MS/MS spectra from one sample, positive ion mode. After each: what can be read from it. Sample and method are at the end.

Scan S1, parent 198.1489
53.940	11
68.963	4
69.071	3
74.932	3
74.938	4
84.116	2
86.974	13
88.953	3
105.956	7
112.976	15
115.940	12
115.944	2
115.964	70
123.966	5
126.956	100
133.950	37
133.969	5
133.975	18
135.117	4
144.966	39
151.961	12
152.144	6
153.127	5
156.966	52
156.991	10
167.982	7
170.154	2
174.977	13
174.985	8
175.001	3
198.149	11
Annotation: Tentative composition C11H20NO2+. Much of the strong signal is not assigned to this ion. RT = 586 s

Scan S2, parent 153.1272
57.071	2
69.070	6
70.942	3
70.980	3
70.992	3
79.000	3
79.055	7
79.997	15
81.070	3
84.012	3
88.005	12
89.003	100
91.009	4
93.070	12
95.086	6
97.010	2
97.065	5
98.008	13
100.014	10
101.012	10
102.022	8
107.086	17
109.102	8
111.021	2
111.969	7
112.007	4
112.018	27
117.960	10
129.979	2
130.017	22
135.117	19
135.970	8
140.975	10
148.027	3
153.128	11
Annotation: C10H17O+; most likely C10H16O as [M+H]+. No structure assigned. Much of the strong signal is not assigned to this ion. RT = 594 s

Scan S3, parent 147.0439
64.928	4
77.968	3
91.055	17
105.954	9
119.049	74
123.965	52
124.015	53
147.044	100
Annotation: The ion is C9H7O2+. May be an in-source fragment. RT = 603 s

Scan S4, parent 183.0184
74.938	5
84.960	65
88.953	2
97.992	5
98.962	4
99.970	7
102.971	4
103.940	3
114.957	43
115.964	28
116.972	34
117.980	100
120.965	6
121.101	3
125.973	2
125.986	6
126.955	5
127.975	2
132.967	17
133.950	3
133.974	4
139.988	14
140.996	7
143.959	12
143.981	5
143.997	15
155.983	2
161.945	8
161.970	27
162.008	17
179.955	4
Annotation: Likely inorganic or metal-containing ion. Confidence 0.80. RT = 614 s

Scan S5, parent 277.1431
78.980	6
81.070	6	C6H9+
139.076	12	C8H11O2+
151.075	11	C9H11O2+
165.091	24	C10H13O2+
183.129	6
189.091	26	C12H13O2+ (C4H8O2 lost)
189.127	12	C13H17O+ (C3H4O3 lost)
192.152	6
199.112	9	C14H15O+ (C2H6O3 lost)
203.106	19
203.143	9	C14H19O+ (C2H2O3 lost)
213.128	10	C15H17O+ (CH2O2 + H2O lost)
215.106	25
216.115	9
217.122	18
226.099	8
231.138	100	C15H19O2+ (CH2O2 lost)
241.123	40	C16H17O2+ (2 H2O lost)
241.837	6
259.133	90	C16H19O3+ (H2O lost)
277.143	43	precursor
Annotation: C16H21O4+; most likely C16H20O4 as [M+H]+. No structure assigned. Confidence 0.82. RT = 648 s.
Possible structures (probability): CC1=C(C)C(=O)C(CCC2(C)CCC(=O)O2)=C(C)C1=O as [M+H]+ 21% | CC(=CCC1=C(C)C(=O)C(C)=C(C)C1=O)CCC(=O)O as [M+H]+ 16% | Tocopheronic acid, CC1=C(C)C(=O)C(CCC(C)(O)CCC(=O)O)=C(C)C1=O as [M+H-H2O]+ 7% | not listed 56%

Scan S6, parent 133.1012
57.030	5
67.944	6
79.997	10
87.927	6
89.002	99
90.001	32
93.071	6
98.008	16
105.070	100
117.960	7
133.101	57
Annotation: The ion is C10H13+. RT = 660 s

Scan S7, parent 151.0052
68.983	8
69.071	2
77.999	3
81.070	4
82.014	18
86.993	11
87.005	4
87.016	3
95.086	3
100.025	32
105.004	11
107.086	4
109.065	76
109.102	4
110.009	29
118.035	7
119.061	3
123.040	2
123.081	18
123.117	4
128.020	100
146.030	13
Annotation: No formula scored well. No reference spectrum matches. RT = 661 s

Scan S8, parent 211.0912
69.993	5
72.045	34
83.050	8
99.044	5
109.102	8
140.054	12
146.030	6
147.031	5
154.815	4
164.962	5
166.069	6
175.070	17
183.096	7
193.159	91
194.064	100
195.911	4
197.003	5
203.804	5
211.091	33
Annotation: Mass differences fit NH3 to 194.064, 2 H2O to 175.070. Low-mass fragments fit 109.102 C8H13+, 83.050 C5H7O+, 72.045 C3H6NO+. No formula scored well. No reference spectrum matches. RT = 672 s

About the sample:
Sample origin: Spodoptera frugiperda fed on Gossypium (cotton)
Mass spectrometer: Q Exactive
Preparation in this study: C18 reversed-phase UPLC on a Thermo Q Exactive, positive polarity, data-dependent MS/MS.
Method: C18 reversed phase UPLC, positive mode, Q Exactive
Material: larval faeces
Data set: Massive Cotton pos gutcontent faeces
MassIVE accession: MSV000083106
